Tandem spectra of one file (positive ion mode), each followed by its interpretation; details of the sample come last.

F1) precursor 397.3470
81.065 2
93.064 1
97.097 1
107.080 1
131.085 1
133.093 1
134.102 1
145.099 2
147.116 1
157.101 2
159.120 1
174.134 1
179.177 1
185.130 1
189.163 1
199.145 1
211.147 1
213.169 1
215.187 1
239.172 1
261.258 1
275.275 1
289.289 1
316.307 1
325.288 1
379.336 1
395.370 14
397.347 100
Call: Ion formula probably C28H45O+. RT = 6.9 min

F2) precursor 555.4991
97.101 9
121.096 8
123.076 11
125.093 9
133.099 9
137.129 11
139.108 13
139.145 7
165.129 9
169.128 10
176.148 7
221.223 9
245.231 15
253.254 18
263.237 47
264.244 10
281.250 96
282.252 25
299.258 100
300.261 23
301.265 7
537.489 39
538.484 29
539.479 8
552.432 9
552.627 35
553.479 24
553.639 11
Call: Ion formula C34H67O5+; adduct and structure open. RT = 6.9 min

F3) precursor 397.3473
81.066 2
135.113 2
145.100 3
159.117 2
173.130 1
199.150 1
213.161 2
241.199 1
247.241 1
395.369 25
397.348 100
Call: Ion formula C28H45O+; adduct and structure open. A better scan would help confirm this. RT = 6.9 min

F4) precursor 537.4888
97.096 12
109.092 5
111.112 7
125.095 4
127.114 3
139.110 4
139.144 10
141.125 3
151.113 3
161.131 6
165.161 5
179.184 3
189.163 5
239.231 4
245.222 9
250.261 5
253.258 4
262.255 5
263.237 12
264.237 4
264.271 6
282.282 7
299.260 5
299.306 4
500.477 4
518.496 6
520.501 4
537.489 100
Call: Ion formula probably C34H65O4+. Another ion of the same compound would help confirm this. RT = 6.9 min

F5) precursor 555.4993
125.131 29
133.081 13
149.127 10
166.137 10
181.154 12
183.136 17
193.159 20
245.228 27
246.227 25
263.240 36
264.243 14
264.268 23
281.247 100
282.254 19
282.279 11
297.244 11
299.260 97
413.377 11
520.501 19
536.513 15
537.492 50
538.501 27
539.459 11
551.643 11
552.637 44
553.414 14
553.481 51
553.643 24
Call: Ion formula probably C34H67O5+. RT = 6.9 min

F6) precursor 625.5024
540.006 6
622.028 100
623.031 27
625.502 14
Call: Ion formula C35H70NaO7+; adduct and structure open. Another ion of the same compound would help confirm this. Much of the strong signal is not assigned to this ion. RT = 6.9 min

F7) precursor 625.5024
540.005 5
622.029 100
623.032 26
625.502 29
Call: Ion formula C35H70NaO7+; adduct and structure open. Another ion of the same compound would help confirm this. Much of the strong signal is not assigned to this ion. RT = 6.9 min

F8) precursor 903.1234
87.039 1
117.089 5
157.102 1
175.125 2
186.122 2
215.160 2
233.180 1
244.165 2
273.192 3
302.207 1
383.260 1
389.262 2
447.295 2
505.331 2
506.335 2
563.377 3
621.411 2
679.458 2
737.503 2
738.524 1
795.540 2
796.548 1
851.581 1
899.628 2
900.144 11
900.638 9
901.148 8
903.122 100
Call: By mass alone: 157.102 C12H13+. RT = 6.9 min

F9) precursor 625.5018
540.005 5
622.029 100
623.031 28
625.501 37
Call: Ion formula C35H70NaO7+; adduct and structure open. Another ion of the same compound would help confirm this. Much of the strong signal is not assigned to this ion. RT = 6.9 min

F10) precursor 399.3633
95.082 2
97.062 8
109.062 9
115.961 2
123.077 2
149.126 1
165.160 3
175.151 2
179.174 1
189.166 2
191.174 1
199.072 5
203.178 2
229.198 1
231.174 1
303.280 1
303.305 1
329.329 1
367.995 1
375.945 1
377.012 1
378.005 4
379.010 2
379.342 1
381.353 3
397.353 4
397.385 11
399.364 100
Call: Ion formula probably C28H47O+. RT = 7.0 min

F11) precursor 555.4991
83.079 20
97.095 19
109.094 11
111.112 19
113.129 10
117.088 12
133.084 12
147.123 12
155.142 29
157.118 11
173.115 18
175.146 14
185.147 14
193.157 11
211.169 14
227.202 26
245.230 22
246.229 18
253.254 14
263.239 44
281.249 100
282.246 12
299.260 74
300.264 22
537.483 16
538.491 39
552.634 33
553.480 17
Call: Ion formula probably C34H67O5+. RT = 7.0 min

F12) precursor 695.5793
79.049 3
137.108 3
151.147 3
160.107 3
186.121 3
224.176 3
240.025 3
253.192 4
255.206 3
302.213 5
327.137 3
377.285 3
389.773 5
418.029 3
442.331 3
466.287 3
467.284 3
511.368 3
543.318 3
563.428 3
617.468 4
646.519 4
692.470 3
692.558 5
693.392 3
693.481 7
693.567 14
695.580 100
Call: By mass alone: 151.147 C11H19+, 137.108 C8H13N2+. RT = 7.1 min

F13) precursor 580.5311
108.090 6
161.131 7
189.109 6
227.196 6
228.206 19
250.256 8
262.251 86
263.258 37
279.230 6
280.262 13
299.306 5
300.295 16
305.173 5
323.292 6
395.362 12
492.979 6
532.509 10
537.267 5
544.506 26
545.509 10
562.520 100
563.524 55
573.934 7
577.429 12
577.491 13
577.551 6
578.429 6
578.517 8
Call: Tentatively the lipid Cer 36:2;O3 (C36H69NO4, [M+H]+). Estimated probability 0.53. RT = 7.1 min.
Peak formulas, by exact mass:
161.131: C12H17+
262.251: C18H32N+
279.230: C18H31O2+
280.262: C18H34NO+
323.292: C21H39O2+
532.509: C35H66NO2+ loss of CH4O2
544.506: C36H66NO2+ loss of 2 H2O
562.520: C36H68NO3+ loss of H2O

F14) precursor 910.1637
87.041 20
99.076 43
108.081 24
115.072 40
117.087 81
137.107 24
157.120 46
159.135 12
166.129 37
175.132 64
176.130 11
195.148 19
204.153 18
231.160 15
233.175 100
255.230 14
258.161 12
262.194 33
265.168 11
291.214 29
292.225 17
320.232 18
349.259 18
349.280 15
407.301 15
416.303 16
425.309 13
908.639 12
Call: By mass alone: 137.107 C8H13N2+, 108.081 C7H10N+. RT = 7.1 min

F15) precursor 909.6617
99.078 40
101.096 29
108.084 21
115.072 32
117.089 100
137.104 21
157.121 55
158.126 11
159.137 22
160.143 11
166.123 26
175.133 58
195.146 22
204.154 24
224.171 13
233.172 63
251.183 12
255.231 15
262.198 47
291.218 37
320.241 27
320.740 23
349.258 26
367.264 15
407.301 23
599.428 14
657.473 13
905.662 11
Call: By mass alone: 166.123 C10H16NO+, 160.143 C7H18N3O+. RT = 7.1 min

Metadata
Source: Homo sapiens
Mass spectrometer: maXis
Material: skin
Clinical group: healthy
Study: DrugMetabolism
